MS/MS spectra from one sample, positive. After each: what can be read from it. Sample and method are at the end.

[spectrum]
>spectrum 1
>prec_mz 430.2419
(216.122; 10000) "C10H18NO4+", (159.064; 3486) "C7H11O4+", (115.039; 1838) "C5H7O3+", (123.117; 1835) "C9H15+", (217.124; 1591),
(430.242; 1154) "precursor", (102.090; 828) "C5H12NO+", (99.043; 552) "C5H7O2+", (298.202; 495) "C16H28NO4+"
Interpretation: Likely COC(=O)CCC(=O)OCCN1C(C)(C)CC(OC(=O)CCC(=O)OC)CC1(C)C (C21H35NO8, [M+H]+). Likely class: Carboxylic acids and derivatives. Confidence 0.78. tR 4.1 min.
Ranked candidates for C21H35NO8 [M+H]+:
COC(=O)CCC(=O)OCCN1C(C)(C)CC(OC(=O)CCC(=O)OC)CC1(C)C: 0.78
other: 0.22

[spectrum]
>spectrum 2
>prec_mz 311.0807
(156.076; 10000) "C6H10N3O2+", (108.043; 3713) "C6H6NO+", (156.011; 3181) "C6H6NO2S+", (311.082; 2162) "precursor", (154.060; 1573) "C6H8N3O2+",
(245.101; 1370) "C12H13N4O2+", (173.057; 1326) "C6H9N2O4+", (218.023; 1190) "C6H8N3O4S+", (230.080; 901), (92.048; 889) "C6H6N+"
Interpretation: Likely Sulfadimethoxine, COc1cc(NS(=O)(=O)c2ccc(N)cc2)nc(OC)n1 (C12H14N4O4S, [M+H]+). Likely class: Benzene and substituted derivatives. Confidence 0.78. tR 4.7 min.
Ranked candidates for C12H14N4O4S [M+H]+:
Sulfadimethoxine, COc1cc(NS(=O)(=O)c2ccc(N)cc2)nc(OC)n1: 0.78
sulphamoprine, COc1cc(OC)nc(NS(=O)(=O)c2ccc(N)cc2)n1: 0.09
Sulfadoxine, COc1ncnc(NS(=O)(=O)c2ccc(N)cc2)c1OC: 0.05
other: 0.08

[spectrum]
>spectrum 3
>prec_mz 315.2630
(212.199; 10000) "C13H26NO+", (213.203; 1272), (155.143; 1260) "C10H19O+", (137.136; 319), (95.085; 307)
Interpretation: Tentatively 2-[3-(decanoylamino)propyl-dimethylazaniumyl]acetate, CCCCCCCCCC(=O)NCCC[N+](C)(C)CC(=O)[O-] (C17H34N2O3, [M+H]+). Confidence 0.54. tR 5.4 min.
Ranked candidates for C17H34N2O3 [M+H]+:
2-[3-(decanoylamino)propyl-dimethylazaniumyl]acetate, CCCCCCCCCC(=O)NCCC[N+](C)(C)CC(=O)[O-]: 0.54
other: 0.46

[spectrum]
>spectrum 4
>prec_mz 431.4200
(326.341; 10000) "C21H44NO+", (146.117; 8735) "C7H16NO2+", (298.309; 3745) "C19H40NO+", (431.419; 3667) "precursor", (327.343; 3333),
(118.085; 2666) "C5H12NO2+", (299.313; 1846), (429.210; 746), (328.347; 521), (147.120; 486)
Interpretation: Likely CCCCCCCCCCCCCCCCN(CCO)CCCN(CCO)CCO or a close isomer (C25H54N2O3, [M+H]+). Likely class: Organonitrogen compounds. Confidence 0.72. tR 6.7 min.
Ranked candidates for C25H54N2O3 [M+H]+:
CCCCCCCCCCCCCCCCN(CCO)CCCN(CCO)CCO: 0.72
other: 0.28

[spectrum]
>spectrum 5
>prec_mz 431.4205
(326.341; 10000) "C21H44NO+", (146.117; 8442) "C7H16NO2+", (431.420; 3230) "precursor", (298.310; 3125) "C19H40NO+", (327.344; 2448),
(118.085; 1969) "C5H12NO2+", (299.314; 774), (147.119; 619), (102.090; 323), (328.350; 228)
Interpretation: Likely CCCCCCCCCCCCCCCCN(CCO)CCCN(CCO)CCO or a close isomer (C25H54N2O3, [M+H]+). Likely class: Organonitrogen compounds. Confidence 0.72. tR 6.8 min.
Ranked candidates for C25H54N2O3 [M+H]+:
CCCCCCCCCCCCCCCCN(CCO)CCCN(CCO)CCO: 0.72
other: 0.28

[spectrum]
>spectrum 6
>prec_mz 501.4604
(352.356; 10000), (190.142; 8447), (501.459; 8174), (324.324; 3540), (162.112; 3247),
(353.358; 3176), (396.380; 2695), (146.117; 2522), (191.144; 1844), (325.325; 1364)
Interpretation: Candidate ion formulas, none certain: C29H61N2O4+ (72% of fragment height). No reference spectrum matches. tR 6.9 min.

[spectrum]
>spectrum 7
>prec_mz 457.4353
(352.356; 10000) "C23H46NO+", (146.117; 7910) "C7H16NO2+", (457.435; 4243) "precursor", (324.324; 3684) "C21H42NO+", (353.360; 2471),
(118.085; 2108) "C5H12NO2+", (325.328; 1151), (147.119; 656), (354.362; 494), (119.089; 260)
Interpretation: [M+H]+ of C27H56N2O3; a weak lead is CCCCCCCCC=CCCCCCCCCN(CCO)CCCN(CCO)CCO or something close to it. Confidence 0.65. tR 6.9 min.
Ranked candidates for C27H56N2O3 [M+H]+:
CCCCCCCCC=CCCCCCCCCN(CCO)CCCN(CCO)CCO: 0.65
other: 0.35

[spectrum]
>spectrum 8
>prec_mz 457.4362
(352.356; 10000) "C23H46NO+", (146.117; 8921) "C7H16NO2+", (324.325; 4548) "C21H42NO+", (457.436; 4116) "precursor", (353.360; 2871),
(118.085; 2480) "C5H12NO2+", (147.119; 961), (325.328; 852), (119.087; 440), (354.365; 315)
Interpretation: [M+H]+ of C27H56N2O3; a weak lead is CCCCCCCCC=CCCCCCCCCN(CCO)CCCN(CCO)CCO or something close to it. Confidence 0.65. tR 7.0 min.
Ranked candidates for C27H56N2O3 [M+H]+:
CCCCCCCCC=CCCCCCCCCN(CCO)CCCN(CCO)CCO: 0.65
other: 0.35

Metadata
Species named by the depositors: Homo sapiens
Instrument: maXis
Material: child mattress dust
Health: asthma
Title: Mattress Dust
Tags: asthma
Accession: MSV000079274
